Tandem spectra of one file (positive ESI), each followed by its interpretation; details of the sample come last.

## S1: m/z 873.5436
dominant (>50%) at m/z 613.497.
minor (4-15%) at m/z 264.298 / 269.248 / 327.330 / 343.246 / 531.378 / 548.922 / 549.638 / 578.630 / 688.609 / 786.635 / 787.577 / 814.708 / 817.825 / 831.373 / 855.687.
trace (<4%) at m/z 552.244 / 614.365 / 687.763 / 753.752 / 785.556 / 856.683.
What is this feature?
A weak lead: PI 37:4, C46H81O13P, [M+H]+. This scan alone may not settle the call. Confidence 0.69. It comes off at 2845 s.
Peak assignments: 269.248 C17H33O2+; 343.246 C19H35O5+; 531.378 C29H56O6P+

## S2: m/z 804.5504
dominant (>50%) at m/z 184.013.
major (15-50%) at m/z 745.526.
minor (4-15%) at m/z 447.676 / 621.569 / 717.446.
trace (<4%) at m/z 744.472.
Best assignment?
The ion is C46H79NO8P+. This scan alone may not settle the call. Confidence 0.92. It comes off at 2850 s.
Peak assignments: 717.446 C41H66O8P+ loss of C5H13N

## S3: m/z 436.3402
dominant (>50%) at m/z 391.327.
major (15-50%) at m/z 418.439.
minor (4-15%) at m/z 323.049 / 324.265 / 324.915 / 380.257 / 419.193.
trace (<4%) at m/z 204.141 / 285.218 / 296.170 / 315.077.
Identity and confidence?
Tentative composition C26H46NO4+. Some main peaks are unassigned, so the spectrum may be mixed. It comes off at 2854 s.

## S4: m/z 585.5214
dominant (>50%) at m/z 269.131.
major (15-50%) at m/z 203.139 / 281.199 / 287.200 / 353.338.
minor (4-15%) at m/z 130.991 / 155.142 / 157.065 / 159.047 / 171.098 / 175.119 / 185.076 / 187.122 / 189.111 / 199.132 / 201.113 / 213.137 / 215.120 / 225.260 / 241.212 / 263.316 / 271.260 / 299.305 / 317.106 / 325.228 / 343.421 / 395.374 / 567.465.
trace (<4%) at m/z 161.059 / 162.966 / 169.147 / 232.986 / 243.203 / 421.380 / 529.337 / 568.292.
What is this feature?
Tentative composition C39H69O3+. This scan alone may not settle the call. It comes off at 2855 s.

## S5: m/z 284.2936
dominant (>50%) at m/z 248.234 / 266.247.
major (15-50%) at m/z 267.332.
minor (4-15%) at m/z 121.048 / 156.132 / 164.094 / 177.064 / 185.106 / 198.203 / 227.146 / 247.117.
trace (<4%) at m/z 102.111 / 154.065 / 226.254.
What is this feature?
Tentative composition C18H38NO+. It comes off at 2858 s.

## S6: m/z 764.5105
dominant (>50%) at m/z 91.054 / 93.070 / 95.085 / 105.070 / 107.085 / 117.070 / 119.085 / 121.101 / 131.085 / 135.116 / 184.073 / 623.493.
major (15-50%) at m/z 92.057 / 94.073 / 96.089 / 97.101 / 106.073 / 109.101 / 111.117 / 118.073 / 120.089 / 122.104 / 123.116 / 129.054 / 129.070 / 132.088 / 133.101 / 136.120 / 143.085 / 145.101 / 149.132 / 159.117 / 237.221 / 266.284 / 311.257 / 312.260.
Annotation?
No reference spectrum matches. No confident formula. Neutral losses: C2H8NO4P to 623.493. By mass alone: 159.117 C12H15+, 149.132 C11H17+, 145.101 C11H13+, 143.085 C11H11+, 135.116 C10H15+, 133.101 C10H13+, 131.085 C10H11+, 129.070 C10H9+, 123.116 C9H15+, 121.101 C9H13+, 119.085 C9H11+, 117.070 C9H9+, 111.117 C8H15+, 109.101 C8H13+, 107.085 C8H11+, 105.070 C8H9+, 97.101 C7H13+, 95.085 C7H11+, 93.070 C7H9+, 91.054 C7H7+. Commonly read as 91.054 (benzyl or tropylium), though other structures fit. It comes off at 2858 s.

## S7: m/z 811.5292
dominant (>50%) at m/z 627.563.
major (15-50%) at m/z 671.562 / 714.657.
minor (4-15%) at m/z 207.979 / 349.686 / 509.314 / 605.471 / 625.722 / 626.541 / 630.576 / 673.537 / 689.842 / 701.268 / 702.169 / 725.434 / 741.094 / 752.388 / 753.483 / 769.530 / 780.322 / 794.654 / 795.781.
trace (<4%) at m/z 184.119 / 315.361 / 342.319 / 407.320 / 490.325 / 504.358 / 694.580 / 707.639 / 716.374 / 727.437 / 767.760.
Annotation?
Tentative composition C41H80O13P+. Another ion of the same compound would help confirm this. It comes off at 2863 s.

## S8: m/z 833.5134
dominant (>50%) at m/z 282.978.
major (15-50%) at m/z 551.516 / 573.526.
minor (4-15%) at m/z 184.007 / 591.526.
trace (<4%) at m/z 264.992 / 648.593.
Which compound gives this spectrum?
Tentative composition C41H79NaO13P+. This scan alone may not settle the call. It comes off at 2864 s.

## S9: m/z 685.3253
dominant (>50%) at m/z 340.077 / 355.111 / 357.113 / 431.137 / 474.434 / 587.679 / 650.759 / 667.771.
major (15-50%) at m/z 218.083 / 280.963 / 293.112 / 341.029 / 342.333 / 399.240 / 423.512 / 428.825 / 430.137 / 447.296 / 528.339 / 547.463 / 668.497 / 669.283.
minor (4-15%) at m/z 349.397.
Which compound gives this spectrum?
Likely siloxane background ion. This scan alone may not settle the call. Confidence 0.89. It comes off at 2873 s.

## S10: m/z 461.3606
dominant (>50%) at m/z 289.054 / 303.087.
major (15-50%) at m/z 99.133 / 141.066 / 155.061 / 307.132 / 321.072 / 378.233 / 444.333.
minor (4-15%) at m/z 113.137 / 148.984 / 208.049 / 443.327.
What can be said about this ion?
The ion is C29H49O4+. This scan alone may not settle the call. Some main peaks are unassigned, so the spectrum may be mixed. It comes off at 2874 s.

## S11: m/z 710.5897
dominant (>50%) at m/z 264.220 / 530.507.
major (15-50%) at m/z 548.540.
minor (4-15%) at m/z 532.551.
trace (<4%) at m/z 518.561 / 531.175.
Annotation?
Likely formula C42H81NO8 ([M+H-H2O]+, ion C42H80NO7+). This scan alone may not settle the call. Confidence 0.91. It comes off at 2875 s.
Peak assignments: 530.507 C36H66O2+•; 548.540 C36H70NO2+

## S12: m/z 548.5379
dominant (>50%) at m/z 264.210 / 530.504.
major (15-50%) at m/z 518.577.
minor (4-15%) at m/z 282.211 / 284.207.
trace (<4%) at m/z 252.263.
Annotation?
The ion is C36H70NO2+. This scan alone may not settle the call. It comes off at 2881 s.

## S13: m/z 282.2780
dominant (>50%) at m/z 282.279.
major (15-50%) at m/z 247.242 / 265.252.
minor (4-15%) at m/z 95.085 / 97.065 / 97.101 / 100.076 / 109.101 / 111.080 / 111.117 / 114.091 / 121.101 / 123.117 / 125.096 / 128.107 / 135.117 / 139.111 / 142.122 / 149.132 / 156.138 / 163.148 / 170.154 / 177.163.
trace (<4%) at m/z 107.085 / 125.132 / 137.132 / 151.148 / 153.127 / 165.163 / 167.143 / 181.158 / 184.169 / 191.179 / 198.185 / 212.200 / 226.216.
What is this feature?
A weak lead: FA 18:1 amide, C18H35NO, [M+H]+. Confidence 0.50. It comes off at 2887 s.
Peak assignments: 95.085 C7H11+; 97.065 C6H9O+; 97.101 C7H13+; 100.076 C5H10NO+; 107.085 C8H11+; 109.101 C8H13+; 111.080 C7H11O+; 111.117 C8H15+; 114.091 C6H12NO+; 121.101 C9H13+; 123.117 C9H15+; 125.096 C8H13O+; 125.132 C9H17+; 128.107 C7H14NO+; 135.117 C10H15+; 137.132 C10H17+; 139.111 C9H15O+; 142.122 C8H16NO+; 149.132 C11H17+; 151.148 C11H19+; 153.127 C10H17O+; 156.138 C9H18NO+; 165.163 C12H21+; 167.143 C11H19O+; 170.154 C10H20NO+; 181.158 C12H21O+; 184.169 C11H22NO+ loss of C7H14; 198.185 C12H24NO+ loss of C6H12; 212.200 C13H26NO+ loss of C5H10; 226.216 C14H28NO+ loss of C4H8; 247.242 C18H31+ loss of H2O + NH3; 265.252 C18H33O+ loss of NH3; 282.279 precursor

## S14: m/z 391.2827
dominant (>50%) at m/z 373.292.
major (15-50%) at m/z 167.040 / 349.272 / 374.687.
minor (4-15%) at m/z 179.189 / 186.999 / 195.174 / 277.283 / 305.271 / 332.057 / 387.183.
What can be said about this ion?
Likely formula C24H38O4 ([M+H]+, ion C24H39O4+). Some main peaks are unassigned, so the spectrum may be mixed. It comes off at 2889 s.

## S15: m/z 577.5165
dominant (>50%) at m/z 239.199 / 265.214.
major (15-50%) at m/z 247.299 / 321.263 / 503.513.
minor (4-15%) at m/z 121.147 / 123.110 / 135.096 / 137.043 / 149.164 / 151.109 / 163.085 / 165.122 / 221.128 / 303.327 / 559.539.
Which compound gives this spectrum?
Tentative composition C37H69O4+. Confidence 0.55. It comes off at 2890 s.
Peak assignments: 239.199 C15H27O2+; 265.214 C17H29O2+

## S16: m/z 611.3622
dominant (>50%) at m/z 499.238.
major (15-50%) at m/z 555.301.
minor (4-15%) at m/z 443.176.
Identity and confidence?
Tentative composition C40H52O3P+. Confidence 0.66. It comes off at 2891 s.
Peak assignments: 443.176 C28H28O3P+; 499.238 C32H36O3P+; 555.301 C36H44O3P+ loss of C4H8
Structure candidates for C40H51O3P [M+H]+, most likely first: CC(C)(C)c1ccc(OP(Oc2ccc(-c3ccccc3)cc2)Oc2ccc(C(C)(C)C)cc2C(C)(C)C)c(C(C)(C)C)c1 (in silico) (0.10); other (0.90)

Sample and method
Organism or sample type: Mus musculus
Instrument: LTQ Orbitrap Velos
Strain: C57BL/6J
Time: 1 days
Material: brain cortex
Extract: MPLEx chloroform/methanol, lipid phase
Method: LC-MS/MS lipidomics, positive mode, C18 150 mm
Treatment: mock (PBS)
Study: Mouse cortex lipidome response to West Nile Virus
